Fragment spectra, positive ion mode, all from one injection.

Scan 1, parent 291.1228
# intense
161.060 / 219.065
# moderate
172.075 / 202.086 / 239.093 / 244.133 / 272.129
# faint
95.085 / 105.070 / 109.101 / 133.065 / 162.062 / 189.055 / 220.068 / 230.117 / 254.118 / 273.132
Tentative formulas, best first: C16H19O5+ (42% of fragment height). If right, neutral C16H18O5, [M+H]+. Under C16H19O5+: fragment formulas: 219.065 C12H11O4+, 189.055 C11H9O3+, 161.060 C10H9O2+, 133.065 C9H9O+, 109.101 C8H13+, 105.070 C8H9+, 95.085 C7H11+. Observed at 4.7 min.

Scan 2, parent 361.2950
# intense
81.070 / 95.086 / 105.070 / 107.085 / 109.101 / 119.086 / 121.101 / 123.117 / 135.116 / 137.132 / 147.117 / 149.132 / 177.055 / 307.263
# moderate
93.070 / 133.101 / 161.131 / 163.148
Ion formula probably C20H41O5+. Confidence 0.78. Observed at 4.7 min.
Peak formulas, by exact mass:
- 81.070 C6H9+
- 93.070 C7H9+
- 95.086 C7H11+
- 105.070 C8H9+
- 107.085 C8H11+
- 109.101 C8H13+
- 119.086 C9H11+
- 121.101 C9H13+
- 123.117 C9H15+
- 133.101 C10H13+
- 135.116 C10H15+
- 137.132 C10H17+
- 147.117 C11H15+
- 149.132 C11H17+
- 163.148 C12H19+ (C8H22O5 lost)
- 307.263 C20H35O2+ (3 H2O lost)

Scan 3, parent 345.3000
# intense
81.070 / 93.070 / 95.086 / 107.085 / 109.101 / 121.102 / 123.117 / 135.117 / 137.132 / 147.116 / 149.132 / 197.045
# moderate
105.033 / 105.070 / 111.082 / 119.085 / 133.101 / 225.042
Ion C20H41O4+, likely [M+H]+ of C20H40O4; structure open. Confidence 0.89. Observed at 4.7 min.
Peak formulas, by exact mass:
- 81.070 C6H9+
- 93.070 C7H9+
- 95.086 C7H11+
- 105.070 C8H9+
- 107.085 C8H11+
- 109.101 C8H13+
- 119.085 C9H11+
- 123.117 C9H15+
- 133.101 C10H13+
- 135.117 C10H15+
- 137.132 C10H17+
- 147.116 C11H15+ (C9H26O4 lost)
- 149.132 C11H17+ (C9H24O4 lost)
Possible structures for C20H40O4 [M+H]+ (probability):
- Phytophthora mating hormone alpha1, CC(CO)CCCC(C)(O)CCCC(C)CCC(=O)C(C)CCO, p=20%
- Solutol HS 15, CCCCCCC(O)CCCCCCCCCCC(=O)OCCO, p=3%
- none of these, p=77%

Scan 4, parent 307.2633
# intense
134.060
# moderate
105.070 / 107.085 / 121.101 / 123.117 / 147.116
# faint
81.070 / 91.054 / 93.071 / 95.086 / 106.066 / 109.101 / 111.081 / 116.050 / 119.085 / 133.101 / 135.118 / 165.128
Composition C20H35O2+; not identified further. Some main peaks are unassigned, so the spectrum may be mixed. Observed at 4.8 min.

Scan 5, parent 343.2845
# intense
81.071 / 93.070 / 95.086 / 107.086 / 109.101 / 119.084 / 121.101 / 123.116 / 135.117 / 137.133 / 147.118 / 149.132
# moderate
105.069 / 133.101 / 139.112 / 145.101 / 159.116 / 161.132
Ion C20H39O4+, likely [M+H]+ of C20H38O4; structure open. Confidence 0.79. Observed at 4.9 min.
Peak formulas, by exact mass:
- 81.071 C6H9+
- 93.070 C7H9+
- 95.086 C7H11+
- 105.069 C8H9+
- 107.086 C8H11+
- 109.101 C8H13+
- 121.101 C9H13+
- 123.116 C9H15+
- 133.101 C10H13+
- 135.117 C10H15+
- 137.133 C10H17+
- 139.112 C9H15O+
- 145.101 C11H13+ (C9H26O4 lost)
- 147.118 C11H15+ (C9H24O4 lost)
- 149.132 C11H17+ (C9H22O4 lost)
- 159.116 C12H15+ (C8H24O4 lost)
- 161.132 C12H17+ (C8H22O4 lost)

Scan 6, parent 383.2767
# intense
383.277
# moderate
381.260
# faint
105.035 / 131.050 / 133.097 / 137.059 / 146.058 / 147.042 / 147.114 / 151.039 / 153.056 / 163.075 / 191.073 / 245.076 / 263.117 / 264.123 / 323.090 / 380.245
Composition C20H40NaO5+; not identified further. Another ion of the same compound would help confirm this. Observed at 4.9 min.

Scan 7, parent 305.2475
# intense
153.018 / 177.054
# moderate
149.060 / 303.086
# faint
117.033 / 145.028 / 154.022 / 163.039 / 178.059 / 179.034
Ion formula probably C20H33O2+. Some main peaks are unassigned, so the spectrum may be mixed. Observed at 5.0 min.

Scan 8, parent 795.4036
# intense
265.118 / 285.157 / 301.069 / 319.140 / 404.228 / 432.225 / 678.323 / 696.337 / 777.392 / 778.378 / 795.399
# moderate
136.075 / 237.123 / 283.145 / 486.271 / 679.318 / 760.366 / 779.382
Neutral losses: NH3 to 778.378, H2O to 777.392, H2O + NH3 to 760.366. Observed at 5.0 min.

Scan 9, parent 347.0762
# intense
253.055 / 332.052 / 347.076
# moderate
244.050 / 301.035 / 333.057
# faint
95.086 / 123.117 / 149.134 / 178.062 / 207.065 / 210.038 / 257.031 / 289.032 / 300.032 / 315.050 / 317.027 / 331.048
Ion C17H15O8+, likely [M+H]+ of C17H14O8; structure open. Likely class: Flavonoids. Confidence 0.85. Observed at 5.1 min.
Peak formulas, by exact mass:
- 207.065 C11H11O4+ (C6H4O4 lost)
- 301.035 C15H9O7+ (C2H6O lost)
- 315.050 C16H11O7+ (CH4O lost)
- 332.052 C16H12O8+•
- 347.076 C17H15O8+ precursor
Possible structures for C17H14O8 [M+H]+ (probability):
- Limocitrin, COc1cc(-c2oc3c(OC)c(O)cc(O)c3c(=O)c2O)ccc1O, p=37%
- Spinacetin, COc1cc(-c2oc3cc(O)c(OC)c(O)c3c(=O)c2O)ccc1O, p=6%
- COc1c(O)cc(-c2cc(=O)c3c(O)c(OC)c(O)cc3o2)cc1O, p=3%
- none of these, p=54%

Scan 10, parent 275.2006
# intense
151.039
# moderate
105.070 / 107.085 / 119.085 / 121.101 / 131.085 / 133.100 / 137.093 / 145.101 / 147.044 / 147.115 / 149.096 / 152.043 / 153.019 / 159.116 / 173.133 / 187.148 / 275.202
Composition C18H27O2+; not identified further. Confidence 0.99. Observed at 5.1 min.
Peak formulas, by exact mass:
- 105.070 C8H9+ (C10H18O2 lost)
- 107.085 C8H11+ (C10H16O2 lost)
- 119.085 C9H11+ (C9H16O2 lost)
- 121.101 C9H13+ (C9H14O2 lost)
- 131.085 C10H11+ (C8H16O2 lost)
- 133.100 C10H13+ (C8H14O2 lost)
- 145.101 C11H13+ (C7H14O2 lost)
- 147.044 C9H7O2+ (C9H20 lost)
- 149.096 C10H13O+ (C8H14O lost)
- 173.133 C13H17+ (C5H10O2 lost)
- 187.148 C14H19+ (C4H8O2 lost)
- 275.202 C18H27O2+ precursor

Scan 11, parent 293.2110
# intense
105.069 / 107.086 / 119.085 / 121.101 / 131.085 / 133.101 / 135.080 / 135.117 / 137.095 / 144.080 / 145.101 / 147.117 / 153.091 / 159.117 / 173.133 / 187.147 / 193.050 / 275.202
Composition C18H29O3+; not identified further. Confidence 0.99. Observed at 5.1 min.
Peak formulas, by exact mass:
- 105.069 C8H9+ (C10H20O3 lost)
- 107.086 C8H11+ (C10H18O3 lost)
- 119.085 C9H11+ (C9H18O3 lost)
- 121.101 C9H13+ (C9H16O3 lost)
- 131.085 C10H11+ (C8H18O3 lost)
- 133.101 C10H13+ (C8H16O3 lost)
- 135.080 C9H11O+ (C9H18O2 lost)
- 135.117 C10H15+ (C8H14O3 lost)
- 137.095 C9H13O+ (C9H16O2 lost)
- 145.101 C11H13+ (C7H16O3 lost)
- 147.117 C11H15+ (C7H14O3 lost)
- 153.091 C9H13O2+ (C9H16O lost)
- 159.117 C12H15+ (C6H14O3 lost)
- 173.133 C13H17+ (C5H12O3 lost)

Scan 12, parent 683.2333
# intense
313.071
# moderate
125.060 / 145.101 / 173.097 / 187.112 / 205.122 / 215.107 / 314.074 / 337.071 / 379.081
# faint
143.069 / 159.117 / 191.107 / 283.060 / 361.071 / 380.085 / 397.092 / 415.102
Ion C35H39O14+, likely [M+H]+ of C35H38O14; structure open. Confidence 0.77. Observed at 5.1 min.
Peak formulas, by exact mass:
- 125.060 C7H9O2+
- 145.101 C11H13+
- 159.117 C12H15+
- 173.097 C12H13O+
- 187.112 C13H15O+
- 191.107 C12H15O2+
- 205.122 C13H17O2+
- 215.107 C14H15O2+
- 283.060 C16H11O5+
- 313.071 C17H13O6+
- 337.071 C19H13O6+
- 361.071 C21H13O6+
- 379.081 C21H15O7+
- 397.092 C21H17O8+
- 415.102 C21H19O9+

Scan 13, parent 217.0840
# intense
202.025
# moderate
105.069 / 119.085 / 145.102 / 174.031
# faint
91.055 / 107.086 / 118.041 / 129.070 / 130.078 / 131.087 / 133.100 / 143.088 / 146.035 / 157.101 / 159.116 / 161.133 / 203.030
Composition C11H14NaO3+; not identified further. Another ion of the same compound would help confirm this. Some main peaks are unassigned, so the spectrum may be mixed. Observed at 5.2 min.

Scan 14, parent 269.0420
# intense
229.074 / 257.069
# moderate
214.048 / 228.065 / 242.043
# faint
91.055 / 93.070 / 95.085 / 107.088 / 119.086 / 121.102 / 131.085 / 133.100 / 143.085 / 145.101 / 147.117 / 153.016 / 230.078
Composition C13H10NaO5+; not identified further. Another ion of the same compound would help confirm this. Some main peaks are unassigned, so the spectrum may be mixed. Observed at 5.2 min.

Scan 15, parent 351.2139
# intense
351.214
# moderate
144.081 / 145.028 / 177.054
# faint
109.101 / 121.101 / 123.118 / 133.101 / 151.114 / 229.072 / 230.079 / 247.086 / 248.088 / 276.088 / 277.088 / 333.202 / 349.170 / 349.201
Neutral losses: H2O to 333.202. Fragments with one fitting formula: 144.081 C10H10N+, 133.101 C10H13+, 121.101 C9H13+, 109.101 C8H13+. Observed at 5.3 min.

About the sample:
Source given for the study: food metagenome
Instrument: maXis
This injection: method: dilution 1x; extract: ethanol
Study: GFOP - Food - Plate16 fruit/veg
